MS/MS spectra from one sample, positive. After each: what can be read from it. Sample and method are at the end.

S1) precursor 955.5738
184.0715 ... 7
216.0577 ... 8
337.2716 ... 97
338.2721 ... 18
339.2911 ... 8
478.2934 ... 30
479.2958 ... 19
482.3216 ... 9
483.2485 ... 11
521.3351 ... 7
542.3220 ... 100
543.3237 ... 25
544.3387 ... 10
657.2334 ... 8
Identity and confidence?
Ion formula probably C46H89N2O14P2+. Confidence 0.61. It comes off at 388 s.
Peak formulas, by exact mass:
  337.2716: C21H37O3+
  482.3216: C23H49NO7P+
  542.3220: C28H49NO7P+
  544.3387: C28H51NO7P+

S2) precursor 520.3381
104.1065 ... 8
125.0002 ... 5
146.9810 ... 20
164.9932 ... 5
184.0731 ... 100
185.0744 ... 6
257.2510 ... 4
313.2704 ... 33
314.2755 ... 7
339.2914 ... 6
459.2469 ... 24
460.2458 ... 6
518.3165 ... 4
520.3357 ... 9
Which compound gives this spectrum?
A weak lead: LPC 18:2, C26H50NO7P, [M+H]+. This scan alone may not settle the call. Confidence 0.69. It comes off at 400 s.
Peak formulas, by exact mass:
  104.1065: C5H14NO+
  125.0002: C2H6O4P+
  520.3357: C26H51NO7P+ (precursor)

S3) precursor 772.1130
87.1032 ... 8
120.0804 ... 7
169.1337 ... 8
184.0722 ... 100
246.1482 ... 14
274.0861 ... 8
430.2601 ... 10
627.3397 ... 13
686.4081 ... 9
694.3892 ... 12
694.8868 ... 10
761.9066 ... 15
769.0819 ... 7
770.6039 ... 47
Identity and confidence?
Low-mass fragments fit 169.1337 C9H17N2O+, 120.0804 C8H10N+. It comes off at 339 s.

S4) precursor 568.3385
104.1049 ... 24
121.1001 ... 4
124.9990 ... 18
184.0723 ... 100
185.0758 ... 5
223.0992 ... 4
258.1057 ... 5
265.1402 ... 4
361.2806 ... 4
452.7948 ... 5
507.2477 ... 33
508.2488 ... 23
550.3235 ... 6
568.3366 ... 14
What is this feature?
A weak lead: LPC 22:6, C30H50NO7P, [M+H]+. This scan alone may not settle the call. Confidence 0.69. It comes off at 395 s.
Peak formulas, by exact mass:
  121.1001: C9H13+
  124.9990: C2H6O4P+
  568.3366: C30H51NO7P+ (precursor)

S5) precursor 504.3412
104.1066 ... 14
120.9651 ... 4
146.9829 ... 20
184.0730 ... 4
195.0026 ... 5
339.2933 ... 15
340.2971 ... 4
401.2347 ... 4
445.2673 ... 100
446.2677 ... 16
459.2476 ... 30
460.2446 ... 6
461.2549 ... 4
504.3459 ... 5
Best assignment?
A weak lead: LPC O-16:0, C24H52NO6P, [M+Na]+. Confidence 0.61. It comes off at 416 s.
Peak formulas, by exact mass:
  104.1066: C5H14NO+
  146.9829: C4H4O4P+
  195.0026: C3H9NaO6P+
  445.2673: C21H43NaO6P+
  504.3459: C24H52NNaO6P+ (precursor)

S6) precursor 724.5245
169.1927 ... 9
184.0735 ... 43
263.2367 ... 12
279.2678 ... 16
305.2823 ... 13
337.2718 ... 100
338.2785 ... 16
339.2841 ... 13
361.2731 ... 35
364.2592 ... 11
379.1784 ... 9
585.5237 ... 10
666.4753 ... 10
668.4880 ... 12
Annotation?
Likely the lipid PE O-36:5 (C41H74NO7P, [M+H]+). Confidence 0.74. It comes off at 396 s.
Peak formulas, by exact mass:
  263.2367: C18H31O+
  279.2678: C19H35O+
  305.2823: C21H37O+
  337.2718: C21H37O3+
  361.2731: C23H37O3+
  364.2592: C18H39NO4P+
  585.5237: C39H69O3+

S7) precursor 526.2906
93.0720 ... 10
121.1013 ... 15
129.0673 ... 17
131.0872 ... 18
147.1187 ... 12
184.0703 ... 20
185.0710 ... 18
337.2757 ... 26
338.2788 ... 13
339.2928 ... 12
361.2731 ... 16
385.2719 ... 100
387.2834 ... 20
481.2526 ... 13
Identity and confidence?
The ion is C27H45NO7P+. It comes off at 390 s.

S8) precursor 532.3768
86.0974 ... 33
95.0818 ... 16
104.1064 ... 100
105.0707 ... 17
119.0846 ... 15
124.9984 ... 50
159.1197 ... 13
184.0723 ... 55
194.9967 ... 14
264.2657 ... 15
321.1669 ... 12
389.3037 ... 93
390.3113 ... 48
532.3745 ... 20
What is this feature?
Ion formula probably C28H55NO6P+. This scan alone may not settle the call. Confidence 0.77. It comes off at 415 s.
Peak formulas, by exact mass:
  104.1064: C5H14NO+
  119.0846: C9H11+
  389.3037: C25H41O3+
  390.3113: C21H45NO3P+
  532.3745: C28H55NO6P+ (precursor)

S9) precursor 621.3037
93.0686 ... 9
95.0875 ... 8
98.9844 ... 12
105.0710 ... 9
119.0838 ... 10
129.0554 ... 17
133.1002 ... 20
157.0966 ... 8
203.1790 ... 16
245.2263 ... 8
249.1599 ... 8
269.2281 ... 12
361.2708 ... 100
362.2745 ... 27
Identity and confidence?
The ion is C29H50O12P+. This scan alone may not settle the call. It comes off at 375 s.

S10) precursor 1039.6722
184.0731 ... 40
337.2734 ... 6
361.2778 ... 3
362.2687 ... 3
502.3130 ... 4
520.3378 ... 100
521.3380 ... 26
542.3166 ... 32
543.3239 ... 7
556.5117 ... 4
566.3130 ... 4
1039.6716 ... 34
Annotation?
Ion formula probably C52H101N2O14P2+. Some main peaks are unassigned, so the spectrum may be mixed. It comes off at 389 s.

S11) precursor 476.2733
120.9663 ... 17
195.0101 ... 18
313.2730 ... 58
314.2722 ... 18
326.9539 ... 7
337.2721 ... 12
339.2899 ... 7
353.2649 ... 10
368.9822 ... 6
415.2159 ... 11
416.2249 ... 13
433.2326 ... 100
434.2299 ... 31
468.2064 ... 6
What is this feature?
Likely the lipid LPE 16:0 (C21H44NO7P, [M+Na]+). Confidence 0.74. It comes off at 405 s.
Peak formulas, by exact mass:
  313.2730: C19H37O3+
  353.2649: C19H38NaO4+
  433.2326: C19H39NaO7P+

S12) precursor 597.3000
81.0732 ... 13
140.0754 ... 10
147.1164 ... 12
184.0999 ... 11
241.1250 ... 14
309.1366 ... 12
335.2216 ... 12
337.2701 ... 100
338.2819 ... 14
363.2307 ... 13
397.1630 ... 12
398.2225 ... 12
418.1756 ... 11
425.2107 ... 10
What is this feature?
Ion formula probably C27H50O12P+. This scan alone may not settle the call. It comes off at 374 s.

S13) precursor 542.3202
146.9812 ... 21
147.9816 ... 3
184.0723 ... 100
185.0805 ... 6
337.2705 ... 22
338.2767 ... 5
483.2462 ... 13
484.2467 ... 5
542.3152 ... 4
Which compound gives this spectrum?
Ion formula probably C26H50NNaO7P+. Confidence 0.87. It comes off at 388 s.
Peak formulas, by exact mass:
  146.9812: C2H5NaO4P+
  185.0805: C9H13O4+
  337.2705: C19H38NaO3+
  483.2462: C23H41NaO7P+
  542.3152: C26H50NNaO7P+ (precursor)

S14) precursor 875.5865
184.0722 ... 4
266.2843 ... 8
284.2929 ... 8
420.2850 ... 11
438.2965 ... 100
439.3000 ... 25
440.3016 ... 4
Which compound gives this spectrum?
A weak lead: LPE O-16:1, C21H44NO6P, [2M+H]+. Another ion of the same compound would help confirm this. Confidence 0.54. It comes off at 417 s.
Peak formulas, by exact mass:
  266.2843: C18H36N+
  284.2929: C18H38NO+
  420.2850: C21H43NO5P+
  438.2965: C21H45NO6P+

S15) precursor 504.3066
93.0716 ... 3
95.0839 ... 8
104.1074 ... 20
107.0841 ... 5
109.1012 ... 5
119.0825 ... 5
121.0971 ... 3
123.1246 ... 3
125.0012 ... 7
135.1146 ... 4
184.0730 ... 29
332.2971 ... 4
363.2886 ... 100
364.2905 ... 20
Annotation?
The ion is C25H47NO7P+. This scan alone may not settle the call. Confidence 0.95. It comes off at 401 s.
Peak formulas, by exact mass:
  104.1074: C5H14NO+
  109.1012: C8H13+
  363.2886: C23H39O3+

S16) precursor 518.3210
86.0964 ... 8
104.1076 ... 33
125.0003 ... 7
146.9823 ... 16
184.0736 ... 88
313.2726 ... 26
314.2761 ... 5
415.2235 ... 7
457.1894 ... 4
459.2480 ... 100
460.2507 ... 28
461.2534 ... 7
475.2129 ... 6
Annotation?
A weak lead: LPC 16:0, C24H50NO7P, [M+Na]+. This scan alone may not settle the call. Confidence 0.61. It comes off at 409 s.
Peak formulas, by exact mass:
  86.0964: C5H12N+
  104.1076: C5H14NO+
  146.9823: C2H5NaO4P+
  313.2726: C19H37O3+
  459.2480: C21H41NaO7P+

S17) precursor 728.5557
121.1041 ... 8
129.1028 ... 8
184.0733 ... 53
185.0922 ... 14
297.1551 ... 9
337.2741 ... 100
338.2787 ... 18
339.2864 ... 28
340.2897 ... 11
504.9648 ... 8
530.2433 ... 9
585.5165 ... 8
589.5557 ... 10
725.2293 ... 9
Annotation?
Ion formula probably C41H79NO7P+. Confidence 0.82. It comes off at 350 s.
Peak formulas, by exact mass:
  337.2741: C21H37O3+
  589.5557: C39H73O3+

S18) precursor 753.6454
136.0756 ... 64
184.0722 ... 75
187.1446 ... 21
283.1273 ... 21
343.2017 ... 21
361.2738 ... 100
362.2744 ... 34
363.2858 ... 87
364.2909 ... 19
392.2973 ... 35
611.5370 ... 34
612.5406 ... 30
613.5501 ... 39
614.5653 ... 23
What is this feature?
Low-mass fragments fit 136.0756 C8H10NO+. It comes off at 383 s.

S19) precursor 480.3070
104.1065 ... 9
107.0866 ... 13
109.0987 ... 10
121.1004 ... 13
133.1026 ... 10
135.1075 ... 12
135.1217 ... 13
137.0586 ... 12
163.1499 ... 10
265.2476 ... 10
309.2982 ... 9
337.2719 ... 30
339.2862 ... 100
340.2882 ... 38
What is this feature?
The ion is C23H47NO7P+. It comes off at 397 s.

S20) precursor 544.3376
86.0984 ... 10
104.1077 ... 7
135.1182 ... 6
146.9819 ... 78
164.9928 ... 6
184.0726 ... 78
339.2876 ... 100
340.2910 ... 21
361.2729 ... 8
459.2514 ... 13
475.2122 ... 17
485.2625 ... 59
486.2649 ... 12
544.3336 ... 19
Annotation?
Likely formula C26H52NO7P ([M+Na]+, ion C26H52NNaO7P+). Class: Glycerophospholipids. Confidence 0.90. It comes off at 410 s.
Peak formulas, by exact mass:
  104.1077: C5H14NO+
  146.9819: C2H5NaO4P+
  164.9928: C2H7NaO5P+
  361.2729: C23H37O3+
  485.2625: C23H43NaO7P+
  544.3336: C26H52NNaO7P+ (precursor)

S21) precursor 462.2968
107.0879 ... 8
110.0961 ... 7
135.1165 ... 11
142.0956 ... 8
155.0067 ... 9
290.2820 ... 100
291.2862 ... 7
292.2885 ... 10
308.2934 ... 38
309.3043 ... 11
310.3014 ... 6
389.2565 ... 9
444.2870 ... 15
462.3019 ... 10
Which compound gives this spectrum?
Ion formula probably C23H45NO6P+. It comes off at 403 s.

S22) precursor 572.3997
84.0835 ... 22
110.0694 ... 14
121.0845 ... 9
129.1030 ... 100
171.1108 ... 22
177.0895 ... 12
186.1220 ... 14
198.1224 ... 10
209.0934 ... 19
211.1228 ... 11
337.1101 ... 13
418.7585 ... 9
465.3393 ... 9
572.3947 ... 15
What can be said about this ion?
The ion is C28H54N5O7+. This scan alone may not settle the call. It comes off at 347 s.

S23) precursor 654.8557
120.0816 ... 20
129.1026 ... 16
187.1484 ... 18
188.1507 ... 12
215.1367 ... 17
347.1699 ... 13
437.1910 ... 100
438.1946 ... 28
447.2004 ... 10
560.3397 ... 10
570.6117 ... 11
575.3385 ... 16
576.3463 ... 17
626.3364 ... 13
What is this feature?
Low-mass fragments fit 129.1026 C6H13N2O+. It comes off at 368 s.

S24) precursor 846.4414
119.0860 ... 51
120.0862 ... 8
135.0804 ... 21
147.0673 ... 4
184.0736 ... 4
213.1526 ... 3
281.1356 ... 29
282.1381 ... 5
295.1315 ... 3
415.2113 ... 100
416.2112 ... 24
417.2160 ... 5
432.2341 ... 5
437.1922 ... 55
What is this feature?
Tentatively Austinoneol, C=C1C2(C)CC3=C(C)C4(C=CC(=O)OC4(C)C)CCC3(C)C1(C(=O)OC)C(=O)C2O or a related isomer (C24H30O6, [2M+NH4]+). Another ion of the same compound would help confirm this. Confidence 0.52. It comes off at 366 s.
Peak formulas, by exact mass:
  119.0860: C9H11+
  135.0804: C9H11O+
  415.2113: C24H31O6+
  416.2112: C16H34NO11+

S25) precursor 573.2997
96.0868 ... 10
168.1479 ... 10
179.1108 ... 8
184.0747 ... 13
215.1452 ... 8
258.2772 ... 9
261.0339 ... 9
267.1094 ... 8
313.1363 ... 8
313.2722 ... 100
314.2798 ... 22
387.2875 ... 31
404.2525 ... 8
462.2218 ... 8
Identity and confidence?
A weak lead: LPI 16:0, C25H49O12P, [M+H]+. This scan alone may not settle the call. Confidence 0.59. It comes off at 392 s.
Peak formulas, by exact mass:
  313.2722: C19H37O3+

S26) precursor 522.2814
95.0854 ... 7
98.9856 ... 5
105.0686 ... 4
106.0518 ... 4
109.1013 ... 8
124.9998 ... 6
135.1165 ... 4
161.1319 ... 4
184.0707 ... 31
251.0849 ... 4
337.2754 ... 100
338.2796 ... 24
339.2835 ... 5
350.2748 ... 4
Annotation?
The ion is C24H45NO9P+. This scan alone may not settle the call. It comes off at 379 s.

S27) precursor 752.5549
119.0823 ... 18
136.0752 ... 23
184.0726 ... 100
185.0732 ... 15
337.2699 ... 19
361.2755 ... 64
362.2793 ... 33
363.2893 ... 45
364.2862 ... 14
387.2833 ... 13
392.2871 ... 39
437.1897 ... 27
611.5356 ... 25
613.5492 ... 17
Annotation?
Ion formula probably C43H79NO7P+. Confidence 0.76. It comes off at 391 s.
Peak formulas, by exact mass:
  136.0752: C8H10NO+
  361.2755: C26H35N+•
  362.2793: C19H41NO3P+
  363.2893: C23H39O3+
  611.5356: C41H71O3+

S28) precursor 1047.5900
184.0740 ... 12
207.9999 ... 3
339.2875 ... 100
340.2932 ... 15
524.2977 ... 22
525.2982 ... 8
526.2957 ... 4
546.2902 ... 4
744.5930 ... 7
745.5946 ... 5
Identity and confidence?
Ion formula probably C48H93N2O18P2+. Confidence 0.58. It comes off at 403 s.
Peak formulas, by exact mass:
  339.2875: C21H39O3+

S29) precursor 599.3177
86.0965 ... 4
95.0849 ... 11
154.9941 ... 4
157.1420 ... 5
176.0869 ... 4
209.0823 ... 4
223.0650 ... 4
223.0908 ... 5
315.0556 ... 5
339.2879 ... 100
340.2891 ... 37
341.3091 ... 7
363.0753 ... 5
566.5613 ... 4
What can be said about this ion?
Likely the lipid LPI 18:1 (C27H51O12P, [M+H]+). Confidence 0.74. It comes off at 394 s.
Peak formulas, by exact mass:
  95.0849: C7H11+
  339.2879: C21H39O3+

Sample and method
Organism: Homo sapiens
Acquired on: maXis
Extract: ethyl acetate and methanol
Method: Bruker maXis Impact II, C18 reversed-phase LC-MS/MS
Material: sputum
Clinical group: cystic fibrosis
Study: Longitudinal CF Sputum Samples
